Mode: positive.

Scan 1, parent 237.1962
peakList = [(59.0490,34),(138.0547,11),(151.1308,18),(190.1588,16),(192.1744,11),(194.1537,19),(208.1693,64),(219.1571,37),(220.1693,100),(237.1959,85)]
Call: Tentative composition C14H25N2O+. This ion alone may not settle the call. Observed at 3.7 min.
Peak assignments: 59.0490 = C3H7O+; 190.1588 = C13H20N+ (CH5NO lost); 192.1744 = C13H22N+ (CH3NO lost); 194.1537 = C12H20NO+ (C2H5N lost); 208.1693 = C13H22NO+ (CH3N lost); 220.1693 = C14H22NO+ (NH3 lost); 237.1959 = C14H25N2O+ precursor

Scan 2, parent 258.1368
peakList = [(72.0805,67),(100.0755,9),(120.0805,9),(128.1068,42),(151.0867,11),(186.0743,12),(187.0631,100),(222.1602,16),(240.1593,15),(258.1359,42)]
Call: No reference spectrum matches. Tentative formulas, best first: C12H21ClN3O+ 0.16. Precursor loses HCl to 222.1602. Small ions: 151.0867 C8H11N2O+, 128.1068 C7H14NO+, 120.0805 C8H10N+, 100.0755 C5H10NO+, 72.0805 C4H10N+. Observed at 1.7 min.

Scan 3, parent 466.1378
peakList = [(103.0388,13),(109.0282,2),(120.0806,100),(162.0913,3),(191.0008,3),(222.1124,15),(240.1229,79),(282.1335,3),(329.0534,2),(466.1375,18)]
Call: Tentative composition C18H28NO11S+. Observed at 2.0 min.
Peak assignments: 103.0388 = C4H7O3+; 120.0806 = C8H10N+; 222.1124 = C12H16NO3+; 240.1229 = C12H18NO4+; 466.1375 = C18H28NO11S+ precursor
Possible structures for C18H27NO11S [M+H]+ (probability): NC(Cc1ccccc1)C(=O)OCC(O)COC1OC(CS(=O)(=O)O)C(O)C(O)C1O (in silico): 14%; none of these: 86%

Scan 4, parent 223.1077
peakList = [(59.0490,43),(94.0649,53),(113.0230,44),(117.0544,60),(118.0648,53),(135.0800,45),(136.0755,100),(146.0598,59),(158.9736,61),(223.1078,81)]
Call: Ion C11H15N2O3+, likely [M+H]+ of C11H14N2O3; structure open. Observed at 2.8 min.
Peak assignments: 59.0490 = C3H7O+; 94.0649 = C6H8N+; 113.0230 = C5H5O3+; 117.0544 = C5H9O3+; 118.0648 = C8H8N+; 135.0800 = C9H11O+ (C2H4N2O2 lost); 136.0755 = C8H10NO+ (C3H5NO2 lost); 146.0598 = C9H8NO+ (C2H7NO2 lost); 223.1078 = C11H15N2O3+ precursor

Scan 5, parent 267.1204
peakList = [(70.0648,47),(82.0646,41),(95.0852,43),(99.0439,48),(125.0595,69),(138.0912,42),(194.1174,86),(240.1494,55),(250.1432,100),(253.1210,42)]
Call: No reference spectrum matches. No formula scored well. Small ions: 138.0912 C8H12NO+, 125.0595 C7H9O2+, 99.0439 C5H7O2+, 95.0852 C7H11+, 82.0646 C5H8N+, 70.0648 C4H8N+. Commonly read as 70.0648 (proline immonium), though other structures fit. Observed at 4.1 min.

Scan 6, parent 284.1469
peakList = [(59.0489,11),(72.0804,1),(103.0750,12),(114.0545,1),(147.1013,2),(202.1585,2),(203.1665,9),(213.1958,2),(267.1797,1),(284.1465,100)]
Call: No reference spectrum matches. No formula scored well. Small ions: 147.1013 C7H15O3+, 114.0545 C5H8NO2+, 103.0750 C5H11O2+, 72.0804 C4H10N+, 59.0489 C3H7O+. Observed at 3.6 min.

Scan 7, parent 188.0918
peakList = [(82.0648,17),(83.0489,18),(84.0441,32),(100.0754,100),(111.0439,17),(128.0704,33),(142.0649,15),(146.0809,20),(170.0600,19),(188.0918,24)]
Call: Ion C8H14NO4+, likely [M+H-H2O]+ of C8H15NO5; structure open. Class: Organooxygen compounds. This scan alone may not settle the call. Observed at 1.4 min.
Peak assignments: 82.0648 = C5H8N+; 83.0489 = C5H7O+; 84.0441 = C4H6NO+; 100.0754 = C5H10NO+ (C3H4O3 lost); 111.0439 = C6H7O2+ (C2H7NO2 lost); 128.0704 = C6H10NO2+ (C2H4O2 lost); 146.0809 = C6H12NO3+ (C2H2O lost); 188.0918 = C8H14NO4+ precursor
Possible structures for C8H15NO5 [M+H-H2O]+ (probability): 3-acetamido-3,6-dideoxy-glucose, CC(=O)NC1C(O)C(C)OC(O)C1O: 10%; 2-(Acetylamino)-2,6-Dideoxy-Alpha-Galactopyranose, CC(=O)NC1C(O)OC(C)C(O)C1O: 9%; none of these: 81%

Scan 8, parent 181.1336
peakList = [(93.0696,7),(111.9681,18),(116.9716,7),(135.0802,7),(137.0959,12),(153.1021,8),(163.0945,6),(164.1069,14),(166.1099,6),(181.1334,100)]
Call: Ion C10H17N2O+, likely [M+H]+ of C10H16N2O; structure open. Observed at 1.6 min.
Peak assignments: 93.0696 = C7H9+ (C3H8N2O lost); 135.0802 = C9H11O+ (CH6N2 lost); 137.0959 = C9H13O+ (CH4N2 lost); 153.1021 = C8H13N2O+ (C2H4 lost); 164.1069 = C10H14NO+ (NH3 lost); 166.1099 = C9H14N2O+•; 181.1334 = C10H17N2O+ precursor

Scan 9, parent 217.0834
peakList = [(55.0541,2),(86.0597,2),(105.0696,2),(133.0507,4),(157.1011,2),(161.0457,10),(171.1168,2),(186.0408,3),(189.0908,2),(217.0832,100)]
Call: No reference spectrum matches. Tentative formulas, best first: C9H9N6O+ 0.82. Top candidate: [M+H]+ of C9H8N6O. If C9H9N6O+: peaks explained: 161.0457 C7H5N4O+, 133.0507 C6H5N4+. Precursor loses CH5N to 186.0408. Observed at 2.1 min.

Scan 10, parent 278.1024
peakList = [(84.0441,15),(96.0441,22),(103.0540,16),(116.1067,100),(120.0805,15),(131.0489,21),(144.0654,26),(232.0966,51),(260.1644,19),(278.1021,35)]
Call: Ion formula C14H16NO5+; adduct and structure open. Class: Carboxylic acids and derivatives. Observed at 2.9 min.
Peak assignments: 84.0441 = C4H6NO+; 96.0441 = C5H6NO+; 103.0540 = C8H7+; 120.0805 = C8H10N+; 131.0489 = C9H7O+; 144.0654 = C6H10NO3+; 232.0966 = C13H14NO3+ (CH2O2 lost); 278.1021 = C14H16NO5+ precursor
Possible structures (probability): 2-[[(1R)-1-carboxy-2-phenylethyl]amino]pentanedioic acid, O=C(O)CCC(NC(Cc1ccccc1)C(=O)O)C(=O)O as [M+H-H2O]+: 7%; O=C(O)C1CCC(=O)N1C(Cc1ccccc1)C(=O)O as [M+H]+ (in silico): 3%; none of these: 90%

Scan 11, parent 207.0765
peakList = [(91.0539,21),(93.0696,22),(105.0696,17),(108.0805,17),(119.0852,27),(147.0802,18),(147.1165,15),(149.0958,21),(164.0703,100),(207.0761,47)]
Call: Ion formula C10H11N2O3+; adduct and structure open. This scan alone may not settle the call. Observed at 4.2 min.
Peak assignments: 91.0539 = C7H7+; 93.0696 = C7H9+; 105.0696 = C8H9+; 108.0805 = C7H10N+ (C3HNO3 lost); 119.0852 = C9H11+ (CN2O3 lost); 164.0703 = C9H10NO2+ (HNCO lost); 207.0761 = C10H11N2O3+ precursor

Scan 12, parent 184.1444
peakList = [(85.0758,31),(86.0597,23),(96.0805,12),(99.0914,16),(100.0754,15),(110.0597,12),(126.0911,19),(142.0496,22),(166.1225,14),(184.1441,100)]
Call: Tentative composition C9H18N3O+. The call may need more than this one scan. Observed at 0.7 min.
Peak assignments: 85.0758 = C4H9N2+ (C5H9NO lost); 86.0597 = C4H8NO+ (C5H10N2 lost); 96.0805 = C6H10N+ (C3H8N2O lost); 99.0914 = C5H11N2+ (C4H7NO lost); 100.0754 = C5H10NO+ (C4H8N2 lost); 110.0597 = C6H8NO+ (C3H10N2 lost); 126.0911 = C7H12NO+ (C2H6N2 lost); 184.1441 = C9H18N3O+ precursor

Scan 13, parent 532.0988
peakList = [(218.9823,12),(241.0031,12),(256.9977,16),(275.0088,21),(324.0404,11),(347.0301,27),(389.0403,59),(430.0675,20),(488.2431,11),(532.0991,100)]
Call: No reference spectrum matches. No formula scored well. Observed at 1.8 min.

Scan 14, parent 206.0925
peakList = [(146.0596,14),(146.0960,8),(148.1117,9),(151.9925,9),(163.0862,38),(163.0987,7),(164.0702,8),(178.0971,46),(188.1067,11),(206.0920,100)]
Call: Tentative composition C10H12N3O2+. Observed at 2.7 min.
Peak assignments: 146.0596 = C9H8NO+ (CH4N2O lost); 163.0862 = C9H11N2O+ (HNCO lost); 164.0702 = C9H10NO2+ (CH2N2 lost); 178.0971 = C9H12N3O+ (CO lost); 206.0920 = C10H12N3O2+ precursor

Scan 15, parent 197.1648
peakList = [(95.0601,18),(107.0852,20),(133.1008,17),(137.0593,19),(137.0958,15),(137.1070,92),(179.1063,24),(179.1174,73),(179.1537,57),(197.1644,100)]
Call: Tentative composition C11H21N2O+. Observed at 2.9 min.
Peak assignments: 95.0601 = C5H7N2+; 107.0852 = C8H11+ (C3H10N2O lost); 133.1008 = C10H13+ (CH8N2O lost); 137.0958 = C9H13O+ (C2H8N2 lost); 137.1070 = C8H13N2+ (C3H8O lost); 179.1537 = C11H19N2+ (H2O lost); 197.1644 = C11H21N2O+ precursor

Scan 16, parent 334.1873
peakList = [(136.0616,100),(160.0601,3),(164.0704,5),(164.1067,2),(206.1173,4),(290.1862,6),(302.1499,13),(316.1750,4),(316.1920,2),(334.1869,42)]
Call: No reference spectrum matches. Tentative formulas, best first: C16H24N5O3+ 0.85. Top candidate: [M+H]+ of C16H23N5O3. If C16H24N5O3+: assigned ions: 206.1173 C12H16NO2+, 164.0704 C9H10NO2+, 136.0616 C5H6N5+. Observed at 3.9 min.

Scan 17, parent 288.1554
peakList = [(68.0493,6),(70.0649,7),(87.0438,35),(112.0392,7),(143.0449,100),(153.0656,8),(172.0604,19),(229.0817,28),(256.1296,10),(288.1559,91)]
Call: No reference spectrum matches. No formula scored well. Precursor loses C3H9N to 229.0817. Small ions: 172.0604 C7H10NO4+, 153.0656 C7H9N2O2+, 143.0449 C5H7N2O3+, 112.0392 C5H6NO2+, 87.0438 C4H7O2+, 70.0649 C4H8N+, 68.0493 C4H6N+. Observed at 1.2 min.

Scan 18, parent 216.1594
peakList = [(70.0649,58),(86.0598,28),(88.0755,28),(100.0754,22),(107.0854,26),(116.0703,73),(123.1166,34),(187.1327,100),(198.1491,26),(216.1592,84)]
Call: Ion C11H22NO3+, likely [M+H]+ of C11H21NO3; structure open. Observed at 3.2 min.
Peak assignments: 70.0649 = C4H8N+; 86.0598 = C4H8NO+; 88.0755 = C4H10NO+; 100.0754 = C5H10NO+; 107.0854 = C8H11+; 116.0703 = C5H10NO2+; 123.1166 = C9H15+ (C2H7NO3 lost); 187.1327 = C10H19O3+ (CH3N lost); 198.1491 = C11H20NO2+ (H2O lost); 216.1592 = C11H22NO3+ precursor

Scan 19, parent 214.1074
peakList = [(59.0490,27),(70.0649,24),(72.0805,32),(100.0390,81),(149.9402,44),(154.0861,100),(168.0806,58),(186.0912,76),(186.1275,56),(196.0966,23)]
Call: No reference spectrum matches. No formula scored well. Precursor loses H2O to 196.0966, C2H4O2 to 154.0861. Small ions: 154.0861 C8H12NO2+, 100.0390 C4H6NO2+, 72.0805 C4H10N+, 70.0649 C4H8N+, 59.0490 C3H7O+. Commonly read as 70.0649 (proline immonium), though other structures fit. Observed at 3.4 min.

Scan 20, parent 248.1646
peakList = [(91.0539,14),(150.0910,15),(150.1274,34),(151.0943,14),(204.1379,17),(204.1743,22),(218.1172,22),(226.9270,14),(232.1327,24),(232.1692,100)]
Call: Ion C15H22NO2+, likely [M+H]+ of C15H21NO2; structure open. Observed at 4.0 min.
Peak assignments: 91.0539 = C7H7+; 150.0910 = C9H12NO+ (C6H10O lost); 150.1274 = C10H16N+ (C5H6O2 lost); 204.1379 = C13H18NO+ (C2H4O lost); 204.1743 = C14H22N+ (CO2 lost); 218.1172 = C13H16NO2+ (C2H6 lost); 232.1327 = C14H18NO2+ (CH4 lost)

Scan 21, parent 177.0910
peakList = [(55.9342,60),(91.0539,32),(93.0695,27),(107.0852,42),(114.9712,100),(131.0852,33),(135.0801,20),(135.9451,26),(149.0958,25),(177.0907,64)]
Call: Ion formula C11H13O2+; adduct and structure open. This ion alone may not settle the call. Observed at 4.1 min.
Peak assignments: 91.0539 = C7H7+ (C4H6O2 lost); 93.0695 = C7H9+ (C4H4O2 lost); 107.0852 = C8H11+ (C3H2O2 lost); 131.0852 = C10H11+ (CH2O2 lost); 135.0801 = C9H11O+ (C2H2O lost); 149.0958 = C10H13O+ (CO lost); 177.0907 = C11H13O2+ precursor

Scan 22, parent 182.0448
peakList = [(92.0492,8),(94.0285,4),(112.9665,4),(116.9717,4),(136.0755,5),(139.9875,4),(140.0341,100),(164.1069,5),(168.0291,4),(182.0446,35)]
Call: Tentatively COC(=O)c1cccc(C(=O)O)n1 (C8H7NO4, [M+H]+). Class: Pyridines and derivatives. Observed at 3.5 min.
Peak assignments: 92.0492 = C6H6N+ (C2H2O4 lost); 94.0285 = C5H4NO+ (C3H4O3 lost); 140.0341 = C6H6NO3+ (C2H2O lost); 168.0291 = C7H6NO4+ (CH2 lost); 182.0446 = C8H8NO4+ precursor
Possible structures for C8H7NO4 [M+H]+ (probability): COC(=O)c1cccc(C(=O)O)n1: 68%; none of these: 32%

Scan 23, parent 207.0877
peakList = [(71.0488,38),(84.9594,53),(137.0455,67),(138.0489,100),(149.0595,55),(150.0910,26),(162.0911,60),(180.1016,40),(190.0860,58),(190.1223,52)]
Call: Ion formula C9H11N4O2+; adduct and structure open. This scan alone may not settle the call. Observed at 1.9 min.

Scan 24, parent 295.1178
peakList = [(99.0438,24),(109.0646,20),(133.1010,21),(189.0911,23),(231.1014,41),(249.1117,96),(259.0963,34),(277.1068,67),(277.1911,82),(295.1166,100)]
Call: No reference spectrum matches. No formula scored well. Precursor loses H2O to 277.1068, 2 H2O to 259.0963, CH2O2 to 249.1117, CH2O2 + H2O to 231.1014. Small ions: 133.1010 C10H13+, 109.0646 C7H9O+, 99.0438 C5H7O2+. Observed at 4.3 min.

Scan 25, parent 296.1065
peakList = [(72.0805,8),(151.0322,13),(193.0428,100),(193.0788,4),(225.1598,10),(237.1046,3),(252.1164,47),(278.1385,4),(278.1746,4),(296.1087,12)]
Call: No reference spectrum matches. Tentative formulas, best first: C13H18N3O3S+ 0.80. Top candidate: [M+H]+ of C13H17N3O3S. If C13H18N3O3S+: assigned ions: 252.1164 C12H18N3OS+, 193.0428 C9H9N2OS+, 151.0322 C7H7N2S+, 72.0805 C4H10N+. Precursor loses CO2 to 252.1164. Observed at 2.1 min.

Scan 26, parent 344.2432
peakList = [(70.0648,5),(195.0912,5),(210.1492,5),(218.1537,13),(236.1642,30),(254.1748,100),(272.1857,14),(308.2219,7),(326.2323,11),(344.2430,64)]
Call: Ion C18H34NO5+, likely [M+H]+ of C18H33NO5; structure open. Observed at 3.4 min.
Peak assignments: 70.0648 = C4H8N+; 210.1492 = C12H20NO2+; 254.1748 = C14H24NO3+ (C4H10O2 lost); 272.1857 = C14H26NO4+ (C4H8O lost); 308.2219 = C18H30NO3+ (2 H2O lost); 326.2323 = C18H32NO4+ (H2O lost); 344.2430 = C18H34NO5+ precursor

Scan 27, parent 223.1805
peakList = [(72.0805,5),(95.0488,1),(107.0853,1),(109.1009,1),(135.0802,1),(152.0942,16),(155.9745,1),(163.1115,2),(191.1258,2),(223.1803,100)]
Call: Ion C13H23N2O+, likely [M+H]+ of C13H22N2O; structure open. Observed at 4.2 min.
Peak assignments: 72.0805 = C4H10N+; 95.0488 = C6H7O+; 107.0853 = C8H11+; 109.1009 = C8H13+; 135.0802 = C9H11O+ (C4H12N2 lost); 152.0942 = C8H12N2O+•; 163.1115 = C11H15O+ (C2H8N2 lost); 223.1803 = C13H23N2O+ precursor

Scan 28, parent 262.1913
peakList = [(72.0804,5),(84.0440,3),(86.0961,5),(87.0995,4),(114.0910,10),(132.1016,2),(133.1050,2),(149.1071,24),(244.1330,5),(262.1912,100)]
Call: Tentative composition C15H24N3O+. Observed at 2.5 min.
Peak assignments: 72.0804 = C4H10N+; 84.0440 = C4H6NO+; 86.0961 = C5H12N+; 114.0910 = C6H12NO+; 149.1071 = C9H13N2+; 262.1912 = C15H24N3O+ precursor

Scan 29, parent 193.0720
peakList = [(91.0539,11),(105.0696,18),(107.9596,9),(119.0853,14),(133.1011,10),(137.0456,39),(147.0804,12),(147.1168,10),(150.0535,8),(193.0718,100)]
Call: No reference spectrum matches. No formula scored well. Small ions: 137.0456 C5H5N4O+, 119.0853 C9H11+, 91.0539 C7H7+. Commonly read as 91.0539 (benzyl or tropylium), though other structures fit. Observed at 1.3 min.

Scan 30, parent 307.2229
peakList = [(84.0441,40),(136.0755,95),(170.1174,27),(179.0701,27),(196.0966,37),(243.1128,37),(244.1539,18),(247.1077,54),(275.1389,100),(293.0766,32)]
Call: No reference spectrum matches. No formula scored well. Small ions: 84.0441 C4H6NO+. Commonly read as 84.0441 (glutamate or glutamine fragment), though other structures fit. Observed at 3.7 min.

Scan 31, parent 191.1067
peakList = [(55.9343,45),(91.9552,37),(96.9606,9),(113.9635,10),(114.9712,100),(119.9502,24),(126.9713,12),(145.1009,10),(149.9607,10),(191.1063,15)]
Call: Tentative composition C12H15O2+. Much of the strong signal is not assigned to this ion. Observed at 0.9 min.

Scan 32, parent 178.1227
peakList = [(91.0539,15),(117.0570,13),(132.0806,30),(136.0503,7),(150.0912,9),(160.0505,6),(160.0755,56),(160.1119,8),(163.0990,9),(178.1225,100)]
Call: Ion formula C11H16NO+; adduct and structure open. Observed at 2.3 min.
Peak assignments: 91.0539 = C7H7+ (C4H9NO lost); 117.0570 = C8H7N+•; 132.0806 = C9H10N+ (C2H6O lost); 150.0912 = C9H12NO+ (C2H4 lost); 160.1119 = C11H14N+ (H2O lost); 163.0990 = C10H13NO+•; 178.1225 = C11H16NO+ precursor

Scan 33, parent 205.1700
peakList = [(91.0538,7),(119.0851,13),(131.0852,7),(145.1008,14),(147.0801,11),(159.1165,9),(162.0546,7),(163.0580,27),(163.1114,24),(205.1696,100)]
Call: Tentative composition C13H21N2+. This ion alone may not settle the call. Observed at 4.1 min.

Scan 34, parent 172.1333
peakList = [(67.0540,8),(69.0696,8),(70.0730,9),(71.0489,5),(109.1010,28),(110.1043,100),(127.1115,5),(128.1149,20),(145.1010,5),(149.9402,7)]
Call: Tentative composition C9H18NO2+. Much of the strong signal is not assigned to this ion. Observed at 3.7 min.

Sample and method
MS platform: Orbitrap Fusion Lumos
Material: algal extract
Method: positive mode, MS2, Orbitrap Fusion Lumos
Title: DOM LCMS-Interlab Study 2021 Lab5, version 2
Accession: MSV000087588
